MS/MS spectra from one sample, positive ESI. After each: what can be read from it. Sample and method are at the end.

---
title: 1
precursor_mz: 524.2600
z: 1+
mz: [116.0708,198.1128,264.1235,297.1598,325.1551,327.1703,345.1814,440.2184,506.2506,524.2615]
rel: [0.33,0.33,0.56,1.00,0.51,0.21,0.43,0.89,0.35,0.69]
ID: Neutral losses: H2O to 506.2506. Fragments: 440.2184 C24H30N3O5+, 297.1598 C18H21N2O2+. Likely formula C25H37N3O9 ([M+H]+, ion C25H38N3O9+). tR 2.4 min.
Structure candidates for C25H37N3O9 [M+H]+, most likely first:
CC(C)C(NC(=O)C(Cc1ccccc1)NCC(=O)C(O)C(O)C(O)CO)C(=O)N1CCCC1C(=O)O (in silico): 0.15
other: 0.85

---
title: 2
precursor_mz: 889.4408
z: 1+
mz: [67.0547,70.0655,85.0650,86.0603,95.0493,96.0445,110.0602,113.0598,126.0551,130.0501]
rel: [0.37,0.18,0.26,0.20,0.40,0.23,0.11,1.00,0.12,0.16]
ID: Main product ions: 113.0598 C6H9O2+, 95.0493 C6H7O+. Ion formula probably C39H65N6O17+. tR 2.5 min.

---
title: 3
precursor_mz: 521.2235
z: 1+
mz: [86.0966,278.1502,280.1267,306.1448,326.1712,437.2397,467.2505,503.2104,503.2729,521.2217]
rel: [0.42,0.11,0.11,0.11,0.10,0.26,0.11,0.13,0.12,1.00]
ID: Ion formula probably C22H34N4NaO9+. This ion alone may not settle the call. tR 2.6 min.

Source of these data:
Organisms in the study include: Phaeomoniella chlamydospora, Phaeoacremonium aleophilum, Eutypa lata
Instrument: Q Exactive
Material: fungal culture extract
Title: Fungal Siderophores
